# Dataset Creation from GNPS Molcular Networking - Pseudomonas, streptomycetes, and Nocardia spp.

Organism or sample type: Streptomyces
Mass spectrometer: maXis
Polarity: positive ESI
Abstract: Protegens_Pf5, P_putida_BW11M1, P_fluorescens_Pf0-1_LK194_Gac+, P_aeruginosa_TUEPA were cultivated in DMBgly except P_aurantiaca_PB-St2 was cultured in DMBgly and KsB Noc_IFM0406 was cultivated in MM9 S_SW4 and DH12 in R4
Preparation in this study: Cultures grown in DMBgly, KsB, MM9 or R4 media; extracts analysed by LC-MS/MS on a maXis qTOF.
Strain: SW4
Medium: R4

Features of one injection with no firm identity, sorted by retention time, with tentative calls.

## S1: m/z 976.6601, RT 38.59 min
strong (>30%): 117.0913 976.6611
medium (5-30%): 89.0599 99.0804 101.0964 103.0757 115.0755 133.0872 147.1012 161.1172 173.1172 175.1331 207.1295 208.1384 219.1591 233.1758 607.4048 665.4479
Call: Low-mass fragments fit 173.1172 C9H17O3+, 161.1172 C8H17O3+, 117.0913 C6H13O2+, 115.0755 C6H11O2+, 103.0757 C5H11O2+, 101.0964 C6H13O+, 99.0804 C6H11O+, 89.0599 C4H9O2+. Possible markers: 89.0599 (polyethylene glycol unit). No formula scored well. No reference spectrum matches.

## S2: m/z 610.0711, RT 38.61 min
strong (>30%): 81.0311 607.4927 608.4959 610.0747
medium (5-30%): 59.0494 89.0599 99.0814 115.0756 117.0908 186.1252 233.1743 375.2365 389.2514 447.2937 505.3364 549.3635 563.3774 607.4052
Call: Low-mass fragments fit 117.0908 C6H13O2+, 115.0756 C6H11O2+, 89.0599 C4H9O2+, 59.0494 C3H7O+. No formula scored well. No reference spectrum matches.

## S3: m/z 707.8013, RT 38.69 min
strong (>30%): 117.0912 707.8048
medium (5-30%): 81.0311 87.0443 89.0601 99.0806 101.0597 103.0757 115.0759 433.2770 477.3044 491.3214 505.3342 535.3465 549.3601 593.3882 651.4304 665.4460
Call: Low-mass fragments fit 117.0912 C6H13O2+, 115.0759 C6H11O2+, 103.0757 C5H11O2+, 101.0597 C5H9O2+, 99.0806 C6H11O+, 89.0601 C4H9O2+, 87.0443 C4H7O2+. Possible markers: 89.0601 (polyethylene glycol unit). No formula scored well. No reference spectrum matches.

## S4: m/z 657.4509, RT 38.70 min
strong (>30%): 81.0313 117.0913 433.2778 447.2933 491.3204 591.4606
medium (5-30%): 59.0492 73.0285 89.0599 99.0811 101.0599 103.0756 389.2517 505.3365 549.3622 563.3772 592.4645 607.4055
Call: Low-mass fragments fit 117.0913 C6H13O2+, 103.0756 C5H11O2+, 101.0599 C5H9O2+, 99.0811 C6H11O+, 89.0599 C4H9O2+, 73.0285 C3H5O2+, 59.0492 C3H7O+. Possible markers: 89.0599 (polyethylene glycol unit). No formula scored well. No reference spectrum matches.

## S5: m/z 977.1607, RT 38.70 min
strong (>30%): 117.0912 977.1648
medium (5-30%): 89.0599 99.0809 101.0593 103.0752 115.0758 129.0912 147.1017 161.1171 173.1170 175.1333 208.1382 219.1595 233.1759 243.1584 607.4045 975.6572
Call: Low-mass fragments fit 147.1017 C7H15O3+, 129.0912 C7H13O2+, 117.0912 C6H13O2+, 115.0758 C6H11O2+, 103.0752 C5H11O2+, 99.0809 C6H11O+, 89.0599 C4H9O2+. Possible markers: 89.0599 (polyethylene glycol unit). No formula scored well. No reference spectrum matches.

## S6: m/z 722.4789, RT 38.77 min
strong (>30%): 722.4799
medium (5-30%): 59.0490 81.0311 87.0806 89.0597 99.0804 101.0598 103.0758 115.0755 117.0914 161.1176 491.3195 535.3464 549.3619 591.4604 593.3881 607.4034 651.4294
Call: Low-mass fragments fit 161.1176 C8H17O3+, 117.0914 C6H13O2+, 115.0755 C6H11O2+, 103.0758 C5H11O2+, 101.0598 C5H9O2+, 99.0804 C6H11O+, 89.0597 C4H9O2+, 87.0806 C5H11O+, 59.0490 C3H7O+. Possible markers: 89.0597 (polyethylene glycol unit). No formula scored well. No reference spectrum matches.

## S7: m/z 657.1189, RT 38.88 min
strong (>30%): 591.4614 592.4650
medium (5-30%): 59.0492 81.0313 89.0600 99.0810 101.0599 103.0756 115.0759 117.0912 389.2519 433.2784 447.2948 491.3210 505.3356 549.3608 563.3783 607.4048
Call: Low-mass fragments fit 117.0912 C6H13O2+, 115.0759 C6H11O2+, 103.0756 C5H11O2+, 101.0599 C5H9O2+, 99.0810 C6H11O+, 89.0600 C4H9O2+, 59.0492 C3H7O+. Possible markers: 89.0600 (polyethylene glycol unit). No formula scored well. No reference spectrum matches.

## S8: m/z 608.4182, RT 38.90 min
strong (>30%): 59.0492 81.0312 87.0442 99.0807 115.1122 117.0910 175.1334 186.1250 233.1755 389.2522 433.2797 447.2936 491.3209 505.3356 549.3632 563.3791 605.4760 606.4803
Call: Low-mass fragments fit 117.0910 C6H13O2+, 115.1122 C7H15O+, 99.0807 C6H11O+, 87.0442 C4H7O2+, 59.0492 C3H7O+. No formula scored well. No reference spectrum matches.
